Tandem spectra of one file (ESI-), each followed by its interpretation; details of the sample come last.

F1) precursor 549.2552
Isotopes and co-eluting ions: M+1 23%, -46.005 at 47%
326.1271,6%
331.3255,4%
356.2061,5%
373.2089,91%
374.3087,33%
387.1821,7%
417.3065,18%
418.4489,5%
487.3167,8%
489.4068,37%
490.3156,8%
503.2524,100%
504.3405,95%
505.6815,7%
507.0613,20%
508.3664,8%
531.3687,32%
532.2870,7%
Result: Tentative composition C25H41O13-. Much of the strong signal is not assigned to this ion. RT 44.9 min. CE 35.

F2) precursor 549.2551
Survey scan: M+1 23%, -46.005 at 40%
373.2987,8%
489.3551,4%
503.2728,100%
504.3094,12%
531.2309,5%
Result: Tentative composition C25H41O13-. A better scan would help confirm this. Much of the strong signal is not assigned to this ion. RT 44.9 min. CE 35.

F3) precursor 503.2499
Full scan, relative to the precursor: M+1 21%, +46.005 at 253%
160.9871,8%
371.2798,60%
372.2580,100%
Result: Tentative composition C24H39O11-. This ion alone may not settle the call. Much of the strong signal is not assigned to this ion. RT 44.9 min. CE 35.

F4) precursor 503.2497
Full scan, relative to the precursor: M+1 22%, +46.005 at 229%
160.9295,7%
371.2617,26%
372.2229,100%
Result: Tentative composition C24H39O11-. This ion alone may not settle the call. Much of the strong signal is not assigned to this ion. RT 45.0 min. CE 35.

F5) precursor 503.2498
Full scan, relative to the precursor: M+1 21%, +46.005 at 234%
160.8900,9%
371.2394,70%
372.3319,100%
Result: Tentative composition C24H39O11-. This ion alone may not settle the call. Much of the strong signal is not assigned to this ion. RT 45.0 min. CE 35.

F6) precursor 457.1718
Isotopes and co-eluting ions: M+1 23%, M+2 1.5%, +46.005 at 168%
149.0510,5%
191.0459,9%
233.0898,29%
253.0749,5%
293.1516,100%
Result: Formula candidates: C22H25N4O7-, score 0.18. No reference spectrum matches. RT 45.1 min. CE 35.

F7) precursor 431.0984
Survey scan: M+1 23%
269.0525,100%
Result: Tentative composition C21H19O10-. RT 45.1 min. CE 35.

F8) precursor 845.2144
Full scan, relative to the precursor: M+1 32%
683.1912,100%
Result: Ion formula C39H41O21-; adduct and structure open. A better scan would help confirm this. Much of the strong signal is not assigned to this ion. RT 45.2 min. CE 35.

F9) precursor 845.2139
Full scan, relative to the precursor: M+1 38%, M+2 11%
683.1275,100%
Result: Tentative composition C39H41O21-. A better scan would help confirm this. RT 45.2 min. CE 35.
Peak assignments: 683.1275: C32H27O17-

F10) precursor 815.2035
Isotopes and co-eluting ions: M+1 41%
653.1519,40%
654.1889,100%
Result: Tentative composition C38H39O20-. RT 45.3 min. CE 35.

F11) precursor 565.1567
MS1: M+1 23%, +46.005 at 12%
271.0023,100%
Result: Ion formula C26H29O14-; adduct and structure open. A better scan would help confirm this. RT 45.3 min. CE 35.

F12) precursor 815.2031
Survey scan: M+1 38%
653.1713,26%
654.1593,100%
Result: Ion formula C38H39O20-; adduct and structure open. A better scan would help confirm this. RT 45.3 min. CE 35.
Peak assignments: 654.1593: C32H30O15-•; 653.1713: C29H33O17-

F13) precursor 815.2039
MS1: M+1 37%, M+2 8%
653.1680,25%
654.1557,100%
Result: Ion formula C38H39O20-; adduct and structure open. A better scan would help confirm this. RT 45.3 min. CE 35.

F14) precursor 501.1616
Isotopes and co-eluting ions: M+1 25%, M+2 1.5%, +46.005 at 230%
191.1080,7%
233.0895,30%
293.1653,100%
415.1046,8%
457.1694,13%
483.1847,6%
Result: Tentative composition C22H29O13-. This ion alone may not settle the call. Much of the strong signal is not assigned to this ion. RT 45.4 min. CE 35.

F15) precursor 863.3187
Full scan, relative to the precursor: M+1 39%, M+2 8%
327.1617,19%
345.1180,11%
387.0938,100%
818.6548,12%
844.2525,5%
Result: Tentative composition C38H55O22-. RT 45.4 min. CE 35.
Peak assignments: 387.0938: C16H19O11-; 345.1180: C15H21O9-; 327.1617: C20H23O4-

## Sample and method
Listed for the study as a whole: Petroselinum crispum, blank sample
Acquired on: LTQ-FT (Thermo Fisher Scientific)
Sample metadata: tissue: shoot; organism: Petroselinum crispum; cultivar: Paramount; treatment: greenhouse grown, 15N labeled
Study: LC-MS analysis of parsley
Repository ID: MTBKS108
